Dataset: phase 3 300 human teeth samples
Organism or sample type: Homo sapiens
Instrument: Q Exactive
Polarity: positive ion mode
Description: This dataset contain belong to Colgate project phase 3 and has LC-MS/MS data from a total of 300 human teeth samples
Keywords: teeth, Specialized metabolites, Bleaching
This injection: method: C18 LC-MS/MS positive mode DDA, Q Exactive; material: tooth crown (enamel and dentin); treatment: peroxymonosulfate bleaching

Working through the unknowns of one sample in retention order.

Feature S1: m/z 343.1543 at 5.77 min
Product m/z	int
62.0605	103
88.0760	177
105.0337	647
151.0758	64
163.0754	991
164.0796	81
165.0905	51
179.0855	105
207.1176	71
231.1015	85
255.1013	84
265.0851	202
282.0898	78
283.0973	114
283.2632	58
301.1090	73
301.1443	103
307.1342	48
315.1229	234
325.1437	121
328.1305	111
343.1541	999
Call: Neutral losses: H2O to 325.1437, C2H4 to 315.1229, C2H2O to 301.1443. Assigned ions: 325.1437 C20H21O4+, 315.1229 C18H19O5+, 163.0754 C10H11O2+, 105.0337 C7H5O+. [M+H]+ of C20H22O5; probably Di(propylene glycol) dibenzoate, CC(COCC(C)OC(=O)c1ccccc1)OC(=O)c1ccccc1 or a near isomer.
Structure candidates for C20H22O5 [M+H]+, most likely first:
- Di(propylene glycol) dibenzoate, CC(COCC(C)OC(=O)c1ccccc1)OC(=O)c1ccccc1 (0.50)
- 2-(2-benzoyloxypropoxy)propyl benzoate, CC(COC(=O)c1ccccc1)OCC(C)OC(=O)c1ccccc1 (0.17)
- not listed (0.33)

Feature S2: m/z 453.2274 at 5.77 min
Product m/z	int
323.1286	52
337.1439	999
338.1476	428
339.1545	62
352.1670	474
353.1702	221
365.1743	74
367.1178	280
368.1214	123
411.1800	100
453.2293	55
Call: Ion C27H33O6+, likely [M+H]+ of C27H32O6; structure open.

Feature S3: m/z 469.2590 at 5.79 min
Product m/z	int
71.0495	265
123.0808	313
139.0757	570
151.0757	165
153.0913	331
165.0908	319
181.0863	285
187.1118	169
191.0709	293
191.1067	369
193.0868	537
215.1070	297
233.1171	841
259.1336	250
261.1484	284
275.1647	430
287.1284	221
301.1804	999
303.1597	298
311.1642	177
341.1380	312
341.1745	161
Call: Ion C28H37O6+, likely [M+H]+ of C28H36O6; structure open. A better scan would help confirm this.

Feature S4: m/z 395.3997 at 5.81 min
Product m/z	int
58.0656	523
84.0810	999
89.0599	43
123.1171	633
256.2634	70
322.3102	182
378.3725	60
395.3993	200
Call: Fragments: 378.3725 C25H48NO+, 322.3102 C21H40NO+, 256.2634 C16H34NO+, 123.1171 C9H15+, 84.0810 C5H10N+, 58.0656 C3H8N+. [M+H]+ of C25H50N2O; probably N-(2,2,6,6-tetramethylpiperidin-4-yl)hexadecanamide, CCCCCCCCCCCCCCCC(=O)NC1CC(C)(C)NC(C)(C)C1 or a near isomer. Class: Fatty Acyls.
Structure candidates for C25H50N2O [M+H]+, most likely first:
- N-(2,2,6,6-tetramethylpiperidin-4-yl)hexadecanamide, CCCCCCCCCCCCCCCC(=O)NC1CC(C)(C)NC(C)(C)C1 (0.70)
- not listed (0.30)

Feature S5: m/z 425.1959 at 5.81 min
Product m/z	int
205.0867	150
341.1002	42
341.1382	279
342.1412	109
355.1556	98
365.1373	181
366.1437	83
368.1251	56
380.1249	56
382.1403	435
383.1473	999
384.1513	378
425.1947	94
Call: Ion formula probably C25H29O6+. This ion alone may not settle the call.

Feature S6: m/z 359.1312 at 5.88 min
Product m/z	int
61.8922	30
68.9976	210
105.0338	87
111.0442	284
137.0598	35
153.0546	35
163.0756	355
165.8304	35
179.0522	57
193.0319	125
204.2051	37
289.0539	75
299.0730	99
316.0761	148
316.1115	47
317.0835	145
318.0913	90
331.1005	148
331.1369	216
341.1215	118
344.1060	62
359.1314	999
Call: Neutral losses: H2O to 341.1215, CO to 331.1369, C2H4 to 331.1005, C3H6 to 317.0835. Peaks explained: 331.1369 C19H23O3S+, 163.0756 C10H11O2+, 111.0442 C6H7O2+. Ion formula probably C20H23O4S+.

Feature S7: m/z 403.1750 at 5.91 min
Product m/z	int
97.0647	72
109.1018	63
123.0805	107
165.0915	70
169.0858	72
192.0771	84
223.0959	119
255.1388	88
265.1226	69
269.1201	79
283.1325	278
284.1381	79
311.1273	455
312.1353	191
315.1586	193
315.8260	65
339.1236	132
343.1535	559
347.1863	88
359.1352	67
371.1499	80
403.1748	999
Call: Neutral losses: CH4O to 371.1499, C2H4O2 to 343.1535. Ion C22H27O7+, likely [M+H]+ of C22H26O7; structure open.

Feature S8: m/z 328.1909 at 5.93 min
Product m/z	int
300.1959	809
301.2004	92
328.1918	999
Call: Neutral losses: CO to 300.1959. Ion formula C20H26NO3+; adduct and structure open. A better scan would help confirm this.

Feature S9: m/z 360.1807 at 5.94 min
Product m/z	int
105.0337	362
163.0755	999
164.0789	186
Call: Main product ions: 163.0755 C10H11O2+, 105.0337 C7H5O+. Tentatively Di(propylene glycol) dibenzoate, CC(COCC(C)OC(=O)c1ccccc1)OC(=O)c1ccccc1 (C20H22O5, [M+NH4]+). Class: Benzene and substituted derivatives.
Structure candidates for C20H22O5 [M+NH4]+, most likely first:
- Di(propylene glycol) dibenzoate, CC(COCC(C)OC(=O)c1ccccc1)OC(=O)c1ccccc1 (0.63)
- 2-(2-benzoyloxypropoxy)propyl benzoate, CC(COC(=O)c1ccccc1)OCC(C)OC(=O)c1ccccc1 (0.14)
- 2-(1-benzoyloxypropan-2-yloxy)propyl benzoate, CC(COC(=O)c1ccccc1)OC(C)COC(=O)c1ccccc1 (0.06)
- 3-(3-benzoyloxypropoxy)propyl benzoate, O=C(OCCCOCCCOC(=O)c1ccccc1)c1ccccc1 (0.04)
- not listed (0.13)

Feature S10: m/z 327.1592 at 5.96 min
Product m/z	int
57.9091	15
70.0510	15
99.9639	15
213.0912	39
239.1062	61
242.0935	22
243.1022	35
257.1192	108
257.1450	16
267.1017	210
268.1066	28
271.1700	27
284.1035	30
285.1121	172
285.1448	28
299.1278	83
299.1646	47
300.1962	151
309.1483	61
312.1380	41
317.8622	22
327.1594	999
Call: Neutral losses: H2O to 309.1483, CO to 299.1646, C2H4 to 299.1278, C3H6 to 285.1121. Ion C20H23O4+, likely [M+H]+ of C20H22O4; structure open.
Structure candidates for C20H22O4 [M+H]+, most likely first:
- Uncinatone, CC1=C(C)C2=CC(=O)c3c(O)c4c(c(O)c3C2(C)CC1)OC(C)C4 (0.11)
- CC(C)c1ccc2c(c1O)C(=O)CC1C3=C(CCC21C)COC3=O (0.06)
- 5,5-Diisopropyl-2,2'-dimethylbiphenyl-3,3',4,4'-tetrone, CC1=C(C2=C(C)C(=O)C(=O)C(C(C)C)=C2)C=C(C(C)C)C(=O)C1=O (0.04)
- CC(C)c1cc2c(c(O)c1O)C=C1C=CC(=O)C(C)(C)C1CC2=O (0.03)
- not listed (0.76)

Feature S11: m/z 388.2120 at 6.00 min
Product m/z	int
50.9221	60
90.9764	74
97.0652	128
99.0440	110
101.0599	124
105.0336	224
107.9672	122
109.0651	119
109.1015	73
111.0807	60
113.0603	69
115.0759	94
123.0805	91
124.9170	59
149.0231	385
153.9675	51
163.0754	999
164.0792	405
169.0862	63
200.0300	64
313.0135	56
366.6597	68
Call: Assigned ions: 163.0754 C10H11O2+, 149.0231 C8H5O3+, 105.0336 C7H5O+, 97.0652 C6H9O+. Ion formula probably C22H30NO5+.

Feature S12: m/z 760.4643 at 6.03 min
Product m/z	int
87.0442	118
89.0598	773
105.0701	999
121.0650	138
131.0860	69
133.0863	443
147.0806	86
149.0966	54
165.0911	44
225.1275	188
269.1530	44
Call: By mass alone: 133.0863 C6H13O3+, 105.0701 C8H9+, 89.0598 C4H9O2+. Commonly read as 133.0863 (polyethylene glycol unit), 89.0598 (polyethylene glycol unit), though other structures fit.

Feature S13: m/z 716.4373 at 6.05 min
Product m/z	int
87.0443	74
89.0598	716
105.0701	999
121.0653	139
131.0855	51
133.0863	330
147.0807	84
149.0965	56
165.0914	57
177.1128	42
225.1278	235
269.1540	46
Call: Main product ions: 225.1278 C16H17O+, 165.0914 C10H13O2+, 147.0807 C10H11O+, 121.0653 C8H9O+, 105.0701 C8H9+, 87.0443 C4H7O2+. Ion formula probably C40H62NO10+.

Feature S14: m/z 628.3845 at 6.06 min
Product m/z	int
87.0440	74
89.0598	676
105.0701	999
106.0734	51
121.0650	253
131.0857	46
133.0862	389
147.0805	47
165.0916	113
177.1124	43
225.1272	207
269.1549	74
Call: Ion formula probably C36H54NO8+. A better scan would help confirm this.

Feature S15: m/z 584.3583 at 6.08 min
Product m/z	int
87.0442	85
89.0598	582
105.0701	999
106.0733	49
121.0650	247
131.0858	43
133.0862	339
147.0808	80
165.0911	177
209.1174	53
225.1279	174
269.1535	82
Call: Candidate ion formulas, none certain: C34H50NO7+, score 0.65. If C34H50NO7+: main product ions: 121.0650 C8H9O+, 105.0701 C8H9+.

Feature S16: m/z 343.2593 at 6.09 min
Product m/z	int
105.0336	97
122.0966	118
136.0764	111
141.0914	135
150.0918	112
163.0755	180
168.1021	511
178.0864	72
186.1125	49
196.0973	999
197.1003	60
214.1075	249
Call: Peaks explained: 214.1075 C10H16NO4+, 168.1021 C9H14NO2+, 163.0755 C10H11O2+, 141.0914 C8H13O2+. Ion C18H35N2O4+, likely [M+NH4]+ of C18H31NO4; structure open.

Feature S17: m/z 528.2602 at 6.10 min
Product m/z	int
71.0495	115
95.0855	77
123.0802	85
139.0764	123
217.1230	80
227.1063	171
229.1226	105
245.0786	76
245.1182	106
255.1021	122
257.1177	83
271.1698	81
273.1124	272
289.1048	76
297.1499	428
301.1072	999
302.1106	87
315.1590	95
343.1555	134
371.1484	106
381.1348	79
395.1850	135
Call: Ion formula probably C29H38NO8+. A better scan would help confirm this.

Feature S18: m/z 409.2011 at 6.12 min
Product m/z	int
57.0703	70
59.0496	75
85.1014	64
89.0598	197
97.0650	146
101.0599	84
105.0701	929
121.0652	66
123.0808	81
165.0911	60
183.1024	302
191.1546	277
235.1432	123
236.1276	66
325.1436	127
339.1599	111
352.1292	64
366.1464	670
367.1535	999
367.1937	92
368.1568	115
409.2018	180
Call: Neutral losses: C3H6 to 367.1535. Fragment formulas: 367.1535 C22H23O5+, 183.1024 C10H15O3+, 105.0701 C8H9+. Ion formula probably C25H29O5+.
Structure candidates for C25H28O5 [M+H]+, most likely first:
- CCCc1cc2c(=O)c(-c3ccc4c(c3)OCCO4)c(CC)oc2cc1OC(C)C (0.18)
- CCCc1cc2c(=O)c(-c3ccc4c(c3)OCO4)c(CCC)oc2cc1OC(C)C (0.06)
- CCCc1oc2cc(OC(C)C)c(CC)cc2c(=O)c1-c1ccc2c(c1)OCCO2 (0.06)
- not listed (0.70)

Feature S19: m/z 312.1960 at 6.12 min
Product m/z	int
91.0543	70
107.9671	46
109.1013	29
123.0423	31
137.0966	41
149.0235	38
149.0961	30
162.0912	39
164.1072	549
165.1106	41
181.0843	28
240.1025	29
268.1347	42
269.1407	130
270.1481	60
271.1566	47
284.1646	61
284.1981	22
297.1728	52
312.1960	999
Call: Neutral losses: C2H4 to 284.1646. Peaks explained: 284.1646 C18H22NO2+, 268.1347 C17H18NO2+, 164.1072 C10H14NO+, 162.0912 C10H12NO+, 137.0966 C9H13O+, 91.0543 C7H7+. Tentatively CC1=CC(=O)C(C(C)C)=CC1=Nc1cc(C(C)C)c(O)cc1C or a related isomer (C20H25NO2, [M+H]+).
Structure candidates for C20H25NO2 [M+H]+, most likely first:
- CC1=CC(=O)C(C(C)C)=CC1=Nc1cc(C(C)C)c(O)cc1C (0.42)
- CC1=C(C)C(=Nc2c(C)c(C)c(O)c(C)c2C)C(C)=C(C)C1=O (0.05)
- not listed (0.53)

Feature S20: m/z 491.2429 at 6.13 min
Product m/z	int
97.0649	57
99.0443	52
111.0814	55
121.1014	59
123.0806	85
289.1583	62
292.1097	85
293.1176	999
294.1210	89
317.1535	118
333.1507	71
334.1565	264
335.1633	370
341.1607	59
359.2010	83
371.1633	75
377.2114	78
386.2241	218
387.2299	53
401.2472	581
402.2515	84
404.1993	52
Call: Fragment formulas: 401.2472 C28H33O2+, 377.2114 C25H29O3+, 359.2010 C25H27O2+, 335.1633 C22H23O3+, 317.1535 C22H21O2+, 293.1176 C19H17O3+. Ion formula probably C30H35O6+.

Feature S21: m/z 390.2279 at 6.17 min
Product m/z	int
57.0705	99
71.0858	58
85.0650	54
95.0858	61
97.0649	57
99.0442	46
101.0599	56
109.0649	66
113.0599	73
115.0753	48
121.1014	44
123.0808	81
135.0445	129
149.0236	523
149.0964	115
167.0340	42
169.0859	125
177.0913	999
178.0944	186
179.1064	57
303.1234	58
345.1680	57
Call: Assigned ions: 177.0913 C11H13O2+, 169.0859 C9H13O3+, 149.0964 C10H13O+, 149.0236 C8H5O3+, 135.0445 C8H7O2+, 57.0705 C4H9+. Ion formula probably C22H32NO5+.
Structure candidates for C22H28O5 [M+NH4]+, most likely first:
- Pyrethrin II, C=CC=CCC1=C(C)C(OC(=O)C2C(C=C(C)C(=O)OC)C2(C)C)CC1=O (0.14)
- not listed (0.86)

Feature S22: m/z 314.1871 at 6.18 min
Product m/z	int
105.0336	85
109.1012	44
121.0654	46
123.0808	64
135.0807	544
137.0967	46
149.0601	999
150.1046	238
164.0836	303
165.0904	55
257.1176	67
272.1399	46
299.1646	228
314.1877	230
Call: Candidate ion formulas, none certain: C18H24N3O2+, score 0.59. Top candidate: [M+H]+ of C18H23N3O2. If C18H24N3O2+: assigned ions: 165.0904 C10H13O2+, 149.0601 C9H9O2+, 135.0807 C9H11O+, 105.0336 C7H5O+.
